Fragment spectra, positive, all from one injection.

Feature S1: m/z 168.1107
strong (>30%): 95.0579 [C5H7N2+ (C3H7NO lost)]
medium (5-30%): 92.0514 96.0581 107.0694 112.0851 [C5H10N3+ (C3H4O lost)] 122.0571 124.0461 134.0568 149.0422 151.0599 152.0655 166.0818
weak (<5%): 68.0487 83.0560 84.9572 91.0525 [C7H7+ (CH7N3O lost)] 97.0378 106.0643 [C7H8N+ (CH6N2O lost)] 110.0328 120.0513 120.0774 123.0396 123.0654 133.0504 151.0916 153.0367
Interpretation: Ion C8H14N3O+, likely [M+H]+ of C8H13N3O; structure open. This scan alone may not settle the call. (p = 0.91). RT 20 s.

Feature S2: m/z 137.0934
strong (>30%): 91.0520 [C7H7+ (C2H6O lost)]
medium (5-30%): 77.0366 [C6H5+ (C3H8O lost)] 79.0512 81.0669 83.0444 92.0556 93.0673 [C7H9+ (C2H4O lost)] 94.0630 95.0469 [C6H7O+ (C3H6 lost)] 95.0835 [C7H11+ (C2H2O lost)] 96.0528 103.0536 [C8H7+ (CH6O lost)] 109.0620 109.1035 115.0505 117.0649 119.0847 [C9H11+ (H2O lost)] 137.0932 [C9H13O+ (precursor)]
Interpretation: Tentative composition C9H13O+. (p = 0.90). RT 53 s.

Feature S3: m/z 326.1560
strong (>30%): 194.1119 [C9H17NNaO2+] 236.1214 [C11H19NNaO3+ (C3H6O3 lost)] 324.1183
medium (5-30%): 113.0193 [C3H6NaO3+] 120.0787 176.1040 218.1153 237.1251 248.1222 [C12H19NNaO3+ (C2H6O3 lost)] 290.1325 308.1449 [C14H23NNaO5+ (H2O lost)] 326.1541 [C14H25NNaO6+ (precursor)]
weak (<5%): 181.0936
Interpretation: Ion C14H25NNaO6+, likely [M+Na]+ of C14H25NO6; structure open. This scan alone may not settle the call. (p = 0.74). RT 78 s.
Candidates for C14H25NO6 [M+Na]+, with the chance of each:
CC(C)CC1CC(=O)N(CC2(O)OCC(O)C(O)C2O)C1 0.21
none of these 0.79

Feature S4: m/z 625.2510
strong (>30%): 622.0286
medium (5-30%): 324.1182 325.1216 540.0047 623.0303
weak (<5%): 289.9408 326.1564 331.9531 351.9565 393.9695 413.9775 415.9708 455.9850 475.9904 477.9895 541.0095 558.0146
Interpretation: Tentative composition C36H37N2O8+. Some main peaks are unassigned, so the spectrum may be mixed. RT 78 s.

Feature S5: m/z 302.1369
strong (>30%): 187.0728 [C12H11O2+] 227.0920 284.1258 [C17H18NO3+ (H2O lost)]
medium (5-30%): 154.1203 [C9H16NO+] 159.0780 [C11H11O+] 166.1207 [C10H16NO+] 188.0744 196.1305 197.0583 [C13H9O2+] 199.0744 [C13H11O2+] 228.0964 229.0837 [C14H13O3+ (C3H7NO lost)] 241.0850 [C15H13O3+ (C2H7NO lost)] 242.1158 [C15H16NO2+ (C2H4O2 lost)] 250.1415 285.1292 286.1619 302.1359 [C17H20NO4+ (precursor)]
weak (<5%): 97.0265 169.0638 175.0726 181.0605 196.0751 198.0885 [C13H12NO+] 201.0889 213.0886 226.0830 266.1131
Interpretation: Ion C17H20NO4+, likely [M+H]+ of C17H19NO4; structure open. Class: Phenanthrenes and derivatives. (p = 0.83). RT 90 s.
Candidates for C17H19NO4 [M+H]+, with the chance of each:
Noroxycodone, COc1ccc2c3c1OC1C(=O)CCC4(O)C(C2)NCCC314 0.30
COc1ccc2c3c1OC1C(=O)CCC4(O)C(C)NC2CC314 0.09
COc1ccc2c3c1OC1C(=O)CCC4C(NCCC314)C2O 0.09
COc1ccc2c3c1OC1CCC(=O)C4(O)C(C2)NCCC314 0.08
CN1CCC23c4c5ccc(O)c4CC1C2(O)CCC(=O)C3O5 0.05
none of these 0.39

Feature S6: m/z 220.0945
strong (>30%): 203.0553 205.0710 220.0946 [C12H14NO3+ (precursor)]
medium (5-30%): 146.0584 [C9H8NO+ (C3H6O2 lost)] 147.0659 148.0733 [C9H10NO+ (C3H4O2 lost)] 174.0521 [C10H8NO2+ (C2H6O lost)] 175.0586 176.0675 [C10H10NO2+ (C2H4O lost)] 177.0536 [C10H9O3+ (C2H5N lost)] 188.0453 204.0634 [C11H10NO3+ (CH4 lost)] 206.0753 218.0774
weak (<5%): 93.0538 107.0691 119.0716 121.0832 133.0491 145.0503 146.0330 158.0387 174.0277 176.0463 177.0745 178.0615 179.0655 201.8674
Interpretation: [M]+ of C12H14NO3, probably C[O+]=C1C2=CN(C)CCC2=CC2=C1OCO2. Class: Dihydroisoquinolines. (p = 0.81). RT 107 s.
Candidates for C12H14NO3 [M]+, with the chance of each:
C[O+]=C1C2=CN(C)CCC2=CC2=C1OCO2 0.81
none of these 0.19

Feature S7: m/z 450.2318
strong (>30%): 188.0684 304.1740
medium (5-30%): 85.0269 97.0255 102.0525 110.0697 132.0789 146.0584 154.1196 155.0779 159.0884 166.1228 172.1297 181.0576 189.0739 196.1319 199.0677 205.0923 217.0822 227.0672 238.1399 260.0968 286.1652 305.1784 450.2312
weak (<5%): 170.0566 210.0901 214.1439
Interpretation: Mass differences fit C6H10O4 to 304.1740. Low-mass fragments fit 166.1228 C10H16NO+, 102.0525 C4H8NO2+. Formula: undetermined. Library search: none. RT 138 s.

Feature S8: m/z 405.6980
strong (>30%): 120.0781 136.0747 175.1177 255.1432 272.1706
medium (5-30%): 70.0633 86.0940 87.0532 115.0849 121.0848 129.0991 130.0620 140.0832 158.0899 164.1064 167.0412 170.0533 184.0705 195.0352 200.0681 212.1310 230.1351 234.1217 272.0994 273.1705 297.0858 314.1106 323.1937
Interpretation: Low-mass fragments fit 121.0848 C5H13O3+, 115.0849 C5H11N2O+, 87.0532 C3H7N2O+, 86.0940 C5H12N+, 70.0633 C4H8N+. Formula: undetermined. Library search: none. RT 155 s.

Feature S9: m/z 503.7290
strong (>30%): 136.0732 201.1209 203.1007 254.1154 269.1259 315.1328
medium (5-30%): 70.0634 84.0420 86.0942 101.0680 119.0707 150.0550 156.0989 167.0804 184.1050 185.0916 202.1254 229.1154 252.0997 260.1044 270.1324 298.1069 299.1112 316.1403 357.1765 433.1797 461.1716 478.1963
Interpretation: Low-mass fragments fit 86.0942 C5H12N+, 70.0634 C4H8N+. Formula: undetermined. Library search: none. RT 159 s.

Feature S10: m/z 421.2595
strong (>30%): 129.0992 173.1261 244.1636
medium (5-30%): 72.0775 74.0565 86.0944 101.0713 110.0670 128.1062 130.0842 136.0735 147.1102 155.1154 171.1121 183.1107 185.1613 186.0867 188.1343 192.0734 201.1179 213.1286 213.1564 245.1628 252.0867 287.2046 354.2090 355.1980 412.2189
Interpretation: Low-mass fragments fit 147.1102 C6H15N2O2+, 101.0713 C4H9N2O+, 86.0944 C5H12N+. Commonly read as 86.0944 (leucine or isoleucine immonium), though other structures fit. Formula: undetermined. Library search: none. RT 161 s.

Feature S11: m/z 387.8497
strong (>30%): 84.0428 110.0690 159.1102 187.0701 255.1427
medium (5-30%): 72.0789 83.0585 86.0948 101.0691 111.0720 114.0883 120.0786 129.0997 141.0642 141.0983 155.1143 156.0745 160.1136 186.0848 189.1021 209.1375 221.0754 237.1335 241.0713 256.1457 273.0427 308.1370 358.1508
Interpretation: Low-mass fragments fit 101.0691 C4H9N2O+, 86.0948 C5H12N+, 72.0789 C4H10N+. Commonly read as 86.0948 (leucine or isoleucine immonium), though other structures fit. Formula: undetermined. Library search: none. RT 163 s.

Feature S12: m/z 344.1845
strong (>30%): 137.0572 [C8H9O2+] 143.0457 175.0733 [C11H11O2+] 344.1845 [C20H26NO4+ (precursor)]
medium (5-30%): 86.0955 [C5H12N+] 110.0695 115.0519 [C9H7+] 129.0987 138.0590 145.0619 [C10H9O+] 151.0728 [C9H11O2+] 174.0883 [C11H12NO+] 176.0771 187.1408 192.0992 [C11H14NO2+] 193.1071 198.0410 205.0146 207.0798 209.0919 224.0221 241.1226 [C16H17O2+] 267.0972 [C17H15O3+ (C3H11NO lost)] 269.1191 299.1279 [C18H19O4+ (C2H7N lost)] 300.1298 301.1422 [C18H21O4+ (C2H5N lost)]
weak (<5%): 84.0776
Interpretation: Likely Tembetarine, COc1ccc(CC2c3cc(O)c(OC)cc3CC[N+]2(C)C)cc1O or a close isomer (C20H26NO4, [M]+). Class: Isoquinolines and derivatives. (p = 0.86). RT 164 s.
Candidates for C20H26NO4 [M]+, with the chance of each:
COc1cc(CC2c3cc(O)c(OC)cc3CC[N+]2(C)C)ccc1O 0.06
Tembetarine, COc1ccc(CC2c3cc(O)c(OC)cc3CC[N+]2(C)C)cc1O 0.05
COc1ccc(CC2c3cc(OC)c(O)cc3CC[N+]2(C)C)cc1O 0.04
none of these 0.85

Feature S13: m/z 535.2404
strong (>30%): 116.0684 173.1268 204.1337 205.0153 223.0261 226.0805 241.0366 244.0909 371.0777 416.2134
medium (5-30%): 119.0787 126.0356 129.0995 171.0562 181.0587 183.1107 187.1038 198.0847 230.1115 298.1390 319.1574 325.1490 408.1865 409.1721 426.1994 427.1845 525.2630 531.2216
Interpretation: Low-mass fragments fit 119.0787 C4H11N2O2+, 116.0684 C5H10NO2+. Formula: undetermined. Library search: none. RT 165 s.

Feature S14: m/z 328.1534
strong (>30%): 312.1216 [C18H18NO4+ (CH4 lost)] 328.1520 [C19H22NO4+ (precursor)]
medium (5-30%): 72.0800 [C4H10N+] 120.0790 [C8H10N+] 171.1469 176.0680 [C10H10NO2+] 265.0865 [C17H13O3+ (C2H9NO lost)] 282.0865 284.1266 [C17H18NO3+ (C2H4O lost)] 297.1114 [C18H17O4+ (CH5N lost)] 298.1030 [C17H16NO4+ (C2H6 lost)] 299.1200 313.1293 314.1346
weak (<5%): 121.0820 130.0686 146.0585 [C9H8NO+] 151.0720 167.0883 173.1248 185.0978 209.0925 [C15H13O+] 222.0650 240.1543 244.0952 [C14H14NO3+ (C5H8O lost)] 270.1118 [C16H16NO3+ (C3H6O lost)] 285.1320 312.0732
Interpretation: Ion C19H22NO4+, likely [M+H]+ of C19H21NO4; structure open. (p = 0.80). RT 167 s.
Candidates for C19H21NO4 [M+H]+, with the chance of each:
COc1ccc(C2=NCCc3cc(OC)c(OC)cc32)cc1OC 0.23
none of these 0.77

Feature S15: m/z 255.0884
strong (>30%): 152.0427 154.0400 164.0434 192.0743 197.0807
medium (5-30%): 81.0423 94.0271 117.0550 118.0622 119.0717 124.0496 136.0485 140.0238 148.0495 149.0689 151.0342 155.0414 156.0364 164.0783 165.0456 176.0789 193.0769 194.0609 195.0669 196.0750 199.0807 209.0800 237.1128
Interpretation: Tentative formulas, best first: C10H15N4O2S+ (score 0.08, explains 74%). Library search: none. RT 167 s.

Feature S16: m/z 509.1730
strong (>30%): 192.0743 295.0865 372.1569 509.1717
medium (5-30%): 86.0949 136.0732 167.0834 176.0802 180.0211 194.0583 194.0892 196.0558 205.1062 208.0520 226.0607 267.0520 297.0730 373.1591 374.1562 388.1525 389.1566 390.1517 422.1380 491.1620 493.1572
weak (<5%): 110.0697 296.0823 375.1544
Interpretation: Mass differences fit H2O to 491.1620. Low-mass fragments fit 86.0949 C5H12N+. Tentative formulas, best first: C23H29N2O11+ (score 0.38, explains 100%). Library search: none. RT 168 s.

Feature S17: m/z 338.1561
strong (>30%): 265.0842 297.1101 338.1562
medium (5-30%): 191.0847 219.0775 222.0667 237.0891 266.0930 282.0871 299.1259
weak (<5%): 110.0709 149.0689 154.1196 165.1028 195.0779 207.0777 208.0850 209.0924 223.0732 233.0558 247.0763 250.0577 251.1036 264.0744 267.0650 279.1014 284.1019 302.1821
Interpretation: Composition C15H25NNaO6+; not identified further. Another ion of the same compound would help confirm this. Some main peaks are unassigned, so the spectrum may be mixed. RT 171 s.

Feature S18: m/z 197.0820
strong (>30%): 118.0631 [C8H8N+ (C2H6ClN lost)] 119.0706 154.0390 [C8H9ClN+ (C2H5N lost)]
medium (5-30%): 140.0242 [C7H7ClN+ (C3H7N lost)] 156.0367 197.0823 [C10H14ClN2+ (precursor)]
weak (<5%): 70.0662 91.0517 92.0580 104.0463 112.0043 117.0561 120.0772 126.0059 130.0628 144.0817 145.0867 152.0262 155.0421 166.0388 [C9H9ClN+ (CH5N lost)] 180.0531 195.0672
Interpretation: [M+H]+ of C10H13ClN2, probably 1-(3-Chlorophenyl)piperazine, Clc1cccc(N2CCNCC2)c1. Class: Diazinanes. (p = 0.79). RT 173 s.
Candidates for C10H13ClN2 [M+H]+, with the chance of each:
1-(3-Chlorophenyl)piperazine, Clc1cccc(N2CCNCC2)c1 0.79
none of these 0.21

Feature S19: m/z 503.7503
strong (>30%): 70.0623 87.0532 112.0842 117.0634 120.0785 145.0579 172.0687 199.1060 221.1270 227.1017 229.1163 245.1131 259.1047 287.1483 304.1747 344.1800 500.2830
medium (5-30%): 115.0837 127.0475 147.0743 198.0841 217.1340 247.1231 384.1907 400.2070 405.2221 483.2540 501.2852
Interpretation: Low-mass fragments fit 145.0579 C5H9N2O3+, 117.0634 C4H9N2O2+, 87.0532 C3H7N2O+. Formula: undetermined. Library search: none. RT 174 s.

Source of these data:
Source: Homo sapiens
Acquired on: maXis
Preparation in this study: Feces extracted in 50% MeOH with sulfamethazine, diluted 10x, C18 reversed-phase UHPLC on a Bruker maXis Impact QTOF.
Material: feces
Treatment: no buffer
Method: C18 RP-UHPLC, Bruker maXis Impact
Clinical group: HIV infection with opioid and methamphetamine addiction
Extract: 50% methanol
Data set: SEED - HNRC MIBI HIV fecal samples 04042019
